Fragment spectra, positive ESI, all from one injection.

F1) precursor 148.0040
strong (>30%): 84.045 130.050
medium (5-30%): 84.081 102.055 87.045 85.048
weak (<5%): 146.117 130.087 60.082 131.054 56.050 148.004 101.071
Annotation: Tentative composition C2H7NNaO3S+. This spectrum alone may not be enough to confirm it. Much of the strong signal is not assigned to this ion. Observed at 0.7 min.

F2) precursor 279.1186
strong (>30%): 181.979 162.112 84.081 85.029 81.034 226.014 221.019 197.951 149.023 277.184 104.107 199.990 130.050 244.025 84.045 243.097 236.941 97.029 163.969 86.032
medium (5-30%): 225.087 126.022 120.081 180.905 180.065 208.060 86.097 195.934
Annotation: Mass differences fit 3 H2O to 225.087. Fragments with one fitting formula: 130.050 C5H8NO3+, 104.107 C5H14NO+, 86.097 C5H12N+, 85.029 C4H5O2+, 84.081 C5H10N+, 84.045 C4H6NO+, 81.034 C5H5O+. Often a marker: 104.107 (choline), 86.097 (leucine or isoleucine immonium), 84.081 (lysine or pipecolate immonium); isomers are possible. No confident formula. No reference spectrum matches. Observed at 0.7 min.

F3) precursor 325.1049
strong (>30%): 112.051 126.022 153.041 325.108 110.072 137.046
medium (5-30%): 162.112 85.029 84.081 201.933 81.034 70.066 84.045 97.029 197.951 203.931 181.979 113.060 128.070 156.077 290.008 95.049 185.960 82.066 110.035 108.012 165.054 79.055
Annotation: Fragments with one fitting formula: 156.077 C6H10N3O2+, 112.051 C4H6N3O+, 110.035 C4H4N3O+, 85.029 C4H5O2+, 84.081 C5H10N+, 84.045 C4H6NO+, 82.066 C5H8N+, 81.034 C5H5O+, 79.055 C6H7+, 70.066 C4H8N+. Often a marker: 84.081 (lysine or pipecolate immonium), 84.045 (glutamate or glutamine fragment), 70.066 (proline immonium); isomers are possible. No confident formula. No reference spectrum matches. Observed at 0.7 min.

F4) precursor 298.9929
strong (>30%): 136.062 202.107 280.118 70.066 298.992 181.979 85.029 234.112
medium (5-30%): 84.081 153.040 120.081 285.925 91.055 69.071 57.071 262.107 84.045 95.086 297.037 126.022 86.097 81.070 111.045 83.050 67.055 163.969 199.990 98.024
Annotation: Fragments with one fitting formula: 98.024 C4H4NO2+, 95.086 C7H11+, 91.055 C7H7+, 86.097 C5H12N+, 85.029 C4H5O2+, 84.081 C5H10N+, 84.045 C4H6NO+, 83.050 C5H7O+, 81.070 C6H9+, 70.066 C4H8N+, 69.071 C5H9+, 67.055 C5H7+, 57.071 C4H9+. Often a marker: 91.055 (benzyl or tropylium), 86.097 (leucine or isoleucine immonium), 84.081 (lysine or pipecolate immonium); isomers are possible. No confident formula. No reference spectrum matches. Observed at 0.7 min.

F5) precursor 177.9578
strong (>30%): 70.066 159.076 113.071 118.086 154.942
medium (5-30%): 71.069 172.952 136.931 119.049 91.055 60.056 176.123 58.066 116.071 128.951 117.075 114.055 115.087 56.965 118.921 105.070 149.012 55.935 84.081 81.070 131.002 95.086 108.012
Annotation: No confident formula. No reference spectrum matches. Observed at 0.7 min.

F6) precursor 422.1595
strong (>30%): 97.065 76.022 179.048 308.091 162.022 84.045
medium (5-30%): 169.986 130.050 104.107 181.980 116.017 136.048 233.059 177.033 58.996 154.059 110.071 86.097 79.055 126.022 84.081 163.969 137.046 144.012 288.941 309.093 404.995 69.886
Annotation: Likely formula C16H27N3O8S ([M+H]+, ion C16H28N3O8S+). Estimated probability 0.83. Observed at 0.8 min.
Possible structures for C16H27N3O8S [M+H]+ (probability): CCC(O)C(CC=O)SCC(NC(=O)CCC(N)C(=O)O)C(=O)NCC(=O)O (in silico) 0.13; none of these 0.87
Assigned peaks: 58.996 = C2H3S+; 76.022 = C2H6NS+; 79.055 = C6H7+; 84.045 = C4H6NO+; 84.081 = C5H10N+; 86.097 = C5H12N+; 97.065 = C6H9O+; 104.107 = C5H14NO+; 110.071 = C5H8N3+; 116.017 = C4H6NOS+; 126.022 = C2H8NO3S+; 130.050 = C5H8NO3+; 137.046 = C4H9O5+; 144.012 = C5H6NO2S+; 233.059 = C8H13N2O4S+; 308.091 = C10H18N3O6S+

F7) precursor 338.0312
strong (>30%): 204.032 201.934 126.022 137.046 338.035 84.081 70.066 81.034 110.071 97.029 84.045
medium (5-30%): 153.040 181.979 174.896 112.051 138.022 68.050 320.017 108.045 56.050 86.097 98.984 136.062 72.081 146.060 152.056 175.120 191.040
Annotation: Fragments with one fitting formula: 112.051 C4H6N3O+, 110.071 C5H8N3+, 97.029 C5H5O2+, 86.097 C5H12N+, 84.081 C5H10N+, 84.045 C4H6NO+, 81.034 C5H5O+, 72.081 C4H10N+, 70.066 C4H8N+, 68.050 C4H6N+, 56.050 C3H6N+. Often a marker: 110.071 (histidine immonium), 86.097 (leucine or isoleucine immonium), 84.081 (lysine or pipecolate immonium); isomers are possible. No confident formula. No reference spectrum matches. Observed at 0.8 min.

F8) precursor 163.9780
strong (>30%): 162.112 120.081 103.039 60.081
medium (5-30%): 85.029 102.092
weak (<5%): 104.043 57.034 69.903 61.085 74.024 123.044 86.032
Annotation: Tentative composition C2H7KNO3S+. This ion alone may not settle the call. Much of the strong signal is not assigned to this ion. Observed at 0.8 min.

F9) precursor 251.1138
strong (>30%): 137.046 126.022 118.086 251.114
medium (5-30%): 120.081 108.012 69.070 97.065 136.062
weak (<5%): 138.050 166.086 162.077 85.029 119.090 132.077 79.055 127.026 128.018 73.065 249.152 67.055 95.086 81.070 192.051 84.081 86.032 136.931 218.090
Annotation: Tentative composition C11H15N4O3+. This spectrum alone may not be enough to confirm it. Estimated probability 0.71. Observed at 0.8 min.
Assigned peaks: 69.070 = C5H9+; 97.065 = C6H9O+; 118.086 = C5H12NO2+; 120.081 = C8H10N+; 137.046 = C5H5N4O+; 251.114 = C11H15N4O3+ (precursor)

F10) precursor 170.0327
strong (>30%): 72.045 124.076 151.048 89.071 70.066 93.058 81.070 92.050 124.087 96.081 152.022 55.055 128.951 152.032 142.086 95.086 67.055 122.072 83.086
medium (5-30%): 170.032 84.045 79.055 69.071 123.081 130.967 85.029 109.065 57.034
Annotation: The ion is C4H9KN3O2+. This ion alone may not settle the call. Observed at 0.8 min.

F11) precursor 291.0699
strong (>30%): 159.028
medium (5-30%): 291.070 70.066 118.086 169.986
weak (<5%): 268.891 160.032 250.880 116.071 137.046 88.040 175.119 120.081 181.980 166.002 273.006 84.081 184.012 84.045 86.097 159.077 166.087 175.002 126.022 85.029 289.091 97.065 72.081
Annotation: [M+Na]+ of C10H12N4O5, probably Inosine, O=c1nc[nH]c2c1ncn2C1OC(CO)C(O)C1O. Class: Purine nucleosides. Estimated probability 0.71. Observed at 0.8 min.
Possible structures for C10H12N4O5 [M+Na]+ (probability): Inosine, O=c1nc[nH]c2c1ncn2C1OC(CO)C(O)C1O 0.71; Allopurinol riboside, OCC1OC(n2ncc3c(O)ncnc32)C(O)C1O 0.04; none of these 0.25
Assigned peaks: 70.066 = C4H8N+; 159.028 = C5H4N4NaO+; 291.070 = C10H12N4NaO5+ (precursor)

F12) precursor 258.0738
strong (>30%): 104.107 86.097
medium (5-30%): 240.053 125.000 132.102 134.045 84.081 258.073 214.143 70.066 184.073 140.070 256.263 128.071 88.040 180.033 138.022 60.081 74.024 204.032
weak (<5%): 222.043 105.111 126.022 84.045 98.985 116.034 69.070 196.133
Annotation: Tentatively pantothenic acid, CC(C)(CO)C(O)C(=O)NCCC(=O)O (C9H17NO5, [M+K]+). This ion alone may not settle the call. Estimated probability 0.59. Observed at 0.8 min.
Assigned peaks: 60.081 = C3H10N+; 70.066 = C4H8N+; 74.024 = C2H4NO2+; 84.081 = C5H10N+; 86.097 = C5H12N+; 88.040 = C3H6NO2+; 104.107 = C5H14NO+; 125.000 = C4H6KO2+; 128.071 = C6H10NO2+; 132.102 = C6H14NO2+; 134.045 = C4H8NO4+; 140.070 = C7H10NO2+; 184.073 = C7H15KNO2+; 258.073 = C9H17KNO5+ (precursor)

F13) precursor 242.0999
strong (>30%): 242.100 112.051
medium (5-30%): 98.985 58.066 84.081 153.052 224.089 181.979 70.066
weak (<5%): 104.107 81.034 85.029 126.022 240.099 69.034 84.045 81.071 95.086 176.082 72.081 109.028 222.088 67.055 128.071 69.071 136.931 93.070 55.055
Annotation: Tentative composition C9H17NNaO5+. This scan alone may not settle the call. Estimated probability 0.67. Observed at 0.8 min.
Possible structures for C9H17NO5 [M+Na]+ (probability): pantothenic acid, CC(C)(CO)C(O)C(=O)NCCC(=O)O 0.15; none of these 0.85
Assigned peaks: 55.055 = C4H7+; 58.066 = C3H8N+; 67.055 = C5H7+; 69.034 = C4H5O+; 69.071 = C5H9+; 70.066 = C4H8N+; 72.081 = C4H10N+; 81.034 = C5H5O+; 81.071 = C6H9+; 84.045 = C4H6NO+; 84.081 = C5H10N+; 85.029 = C4H5O2+; 93.070 = C7H9+; 95.086 = C7H11+; 104.107 = C5H14NO+; 109.028 = C6H5O2+; 128.071 = C6H10NO2+; 153.052 = C6H10NaO3+; 224.089 = C9H15NNaO4+; 242.100 = C9H17NNaO5+ (precursor)

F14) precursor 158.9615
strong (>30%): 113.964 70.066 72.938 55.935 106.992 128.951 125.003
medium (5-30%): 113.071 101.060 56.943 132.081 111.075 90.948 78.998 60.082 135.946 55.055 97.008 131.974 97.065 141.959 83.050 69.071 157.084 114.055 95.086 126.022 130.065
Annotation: Probably not a sample metabolite as such: iron adduct ion, FeC3H5NO3+. Estimated probability 0.95. Observed at 0.8 min.

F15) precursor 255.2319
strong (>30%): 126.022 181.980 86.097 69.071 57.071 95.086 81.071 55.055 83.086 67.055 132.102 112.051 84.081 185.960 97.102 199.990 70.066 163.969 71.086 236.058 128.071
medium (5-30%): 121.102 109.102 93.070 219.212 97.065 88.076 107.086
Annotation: Mass differences fit 2 H2O to 219.212. Fragments with one fitting formula: 109.102 C8H13+, 97.102 C7H13+, 97.065 C6H9O+, 95.086 C7H11+, 83.086 C6H11+, 81.071 C6H9+, 71.086 C5H11+, 69.071 C5H9+, 67.055 C5H7+, 57.071 C4H9+, 55.055 C4H7+. No confident formula. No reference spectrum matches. Observed at 0.8 min.

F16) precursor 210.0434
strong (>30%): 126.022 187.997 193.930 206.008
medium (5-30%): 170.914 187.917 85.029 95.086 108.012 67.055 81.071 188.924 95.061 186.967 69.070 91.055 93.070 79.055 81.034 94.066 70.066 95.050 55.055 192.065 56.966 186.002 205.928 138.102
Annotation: Fragments with one fitting formula: 95.061 C5H7N2+, 95.050 C6H7O+, 94.066 C6H8N+, 93.070 C7H9+, 91.055 C7H7+, 85.029 C4H5O2+, 81.071 C6H9+, 81.034 C5H5O+, 79.055 C6H7+, 70.066 C4H8N+, 69.070 C5H9+, 67.055 C5H7+, 55.055 C4H7+. No confident formula. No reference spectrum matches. Observed at 0.9 min.

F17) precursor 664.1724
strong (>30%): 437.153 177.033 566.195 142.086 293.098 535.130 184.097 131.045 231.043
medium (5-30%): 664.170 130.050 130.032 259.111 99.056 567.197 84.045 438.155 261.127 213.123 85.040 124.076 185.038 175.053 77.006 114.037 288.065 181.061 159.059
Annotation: Mass differences fit C5H7NO3 to 535.130. Fragments with one fitting formula: 130.050 C5H8NO3+, 99.056 C4H7N2O+, 85.040 C3H5N2O+, 84.045 C4H6NO+. Often a marker: 84.045 (glutamate or glutamine fragment); isomers are possible. No confident formula. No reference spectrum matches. Observed at 0.9 min.

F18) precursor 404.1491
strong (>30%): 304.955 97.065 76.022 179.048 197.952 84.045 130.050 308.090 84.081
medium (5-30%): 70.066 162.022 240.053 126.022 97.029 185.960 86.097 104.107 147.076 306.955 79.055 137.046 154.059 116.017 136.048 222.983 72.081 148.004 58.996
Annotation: Tentative composition C16H26N3O7S+. Estimated probability 0.69. Observed at 0.9 min.
Assigned peaks: 58.996 = C2H3S+; 70.066 = C4H8N+; 72.081 = C4H10N+; 76.022 = C2H6NS+; 79.055 = C6H7+; 84.045 = C4H6NO+; 84.081 = C5H10N+; 86.097 = C5H12N+; 97.029 = C5H5O2+; 97.065 = C6H9O+; 104.107 = C5H14NO+; 116.017 = C4H6NOS+; 130.050 = C5H8NO3+; 147.076 = C5H11N2O3+; 162.022 = C5H8NO3S+; 185.960 = C4N3O4S+; 240.053 = C7H14NO6S+

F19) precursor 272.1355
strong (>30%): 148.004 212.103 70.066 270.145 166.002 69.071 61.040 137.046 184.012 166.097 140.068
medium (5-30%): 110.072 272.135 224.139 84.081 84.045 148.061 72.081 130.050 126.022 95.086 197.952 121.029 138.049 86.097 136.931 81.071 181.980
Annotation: Fragments with one fitting formula: 166.097 C8H12N3O+, 95.086 C7H11+, 86.097 C5H12N+, 84.081 C5H10N+, 84.045 C4H6NO+, 72.081 C4H10N+, 70.066 C4H8N+, 69.071 C5H9+. Often a marker: 84.081 (lysine or pipecolate immonium), 84.045 (glutamate or glutamine fragment), 70.066 (proline immonium); isomers are possible. No confident formula. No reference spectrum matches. Observed at 0.9 min.

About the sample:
Organism or sample type: Mus musculus
Instrument: Q Exactive
This injection: latitude and longitude as deposited: 35.19 N, 97.44 W; method: C8 column, positive mode, Q Exactive; extract: aqueous only, no organic extraction; material: heart slices
Title: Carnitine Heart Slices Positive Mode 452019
